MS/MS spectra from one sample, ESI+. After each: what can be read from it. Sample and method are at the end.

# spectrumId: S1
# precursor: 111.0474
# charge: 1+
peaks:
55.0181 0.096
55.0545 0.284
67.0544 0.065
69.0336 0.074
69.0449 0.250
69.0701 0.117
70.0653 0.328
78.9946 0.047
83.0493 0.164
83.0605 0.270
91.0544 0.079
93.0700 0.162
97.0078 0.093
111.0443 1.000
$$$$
No confident formula. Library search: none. Retention 3.7 min.

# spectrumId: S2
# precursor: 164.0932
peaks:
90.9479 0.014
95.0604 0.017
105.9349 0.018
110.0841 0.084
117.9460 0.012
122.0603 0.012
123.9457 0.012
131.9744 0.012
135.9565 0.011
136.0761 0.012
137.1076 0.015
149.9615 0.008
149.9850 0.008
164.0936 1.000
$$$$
Tentative composition C7H10N5+. Retention 3.8 min.

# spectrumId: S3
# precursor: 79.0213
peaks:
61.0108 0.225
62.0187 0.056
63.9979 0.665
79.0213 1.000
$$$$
Best structure, with high confidence: Dimethyl sulfoxide, C[S+](C)[O-] (C2H6OS, [M+H]+). (p = 0.90). Retention 3.8 min.
Fragment ions: 61.0108 C2H5S+; 79.0213 precursor
Structure candidates for C2H6OS [M+H]+, most likely first: 0.90 Dimethyl sulfoxide, C[S+](C)[O-]; 0.10 something else

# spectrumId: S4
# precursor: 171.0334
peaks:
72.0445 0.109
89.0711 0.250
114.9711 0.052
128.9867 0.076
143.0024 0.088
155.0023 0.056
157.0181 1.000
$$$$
Probably not a sample metabolite as such: calcium adduct ion, CaC7H10NNa+. (p = 0.72). Retention 3.8 min.

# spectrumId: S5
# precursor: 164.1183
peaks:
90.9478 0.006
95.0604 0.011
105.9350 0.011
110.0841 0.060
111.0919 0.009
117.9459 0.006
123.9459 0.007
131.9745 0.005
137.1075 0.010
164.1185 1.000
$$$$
Tentative composition C9H14N3+. (p = 0.51). Retention 3.8 min.
Fragment ions: 95.0604 C5H7N2+; 111.0919 C6H11N2+; 137.1075 C8H13N2+; 164.1185 precursor

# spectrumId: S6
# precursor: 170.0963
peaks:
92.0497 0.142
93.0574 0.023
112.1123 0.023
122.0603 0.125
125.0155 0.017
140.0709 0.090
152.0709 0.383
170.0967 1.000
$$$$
The ion is C12H12N+. This scan alone may not settle the call. Retention 3.8 min.

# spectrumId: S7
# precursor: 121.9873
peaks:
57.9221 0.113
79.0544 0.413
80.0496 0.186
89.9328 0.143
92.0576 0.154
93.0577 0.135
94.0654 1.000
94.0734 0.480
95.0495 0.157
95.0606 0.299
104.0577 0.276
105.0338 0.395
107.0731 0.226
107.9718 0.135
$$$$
No confident formula. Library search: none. Retention 3.9 min.

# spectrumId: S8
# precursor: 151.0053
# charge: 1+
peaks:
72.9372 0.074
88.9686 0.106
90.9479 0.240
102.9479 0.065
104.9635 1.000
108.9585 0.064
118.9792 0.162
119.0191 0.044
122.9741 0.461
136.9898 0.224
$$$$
Likely inorganic or metal-containing ion. (p = 0.80). Retention 3.9 min.

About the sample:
MS platform: Q Exactive HF
Preparation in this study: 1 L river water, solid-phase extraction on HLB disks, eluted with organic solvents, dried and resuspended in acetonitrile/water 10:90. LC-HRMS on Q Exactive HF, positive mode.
Sample metadata: setting: river, Luxembourg monitoring; method: LC-HRMS Q Exactive HF, positive mode; extract: solid-phase extraction (HLB disk), acetonitrile/water 10:90; material: river surface water
Project: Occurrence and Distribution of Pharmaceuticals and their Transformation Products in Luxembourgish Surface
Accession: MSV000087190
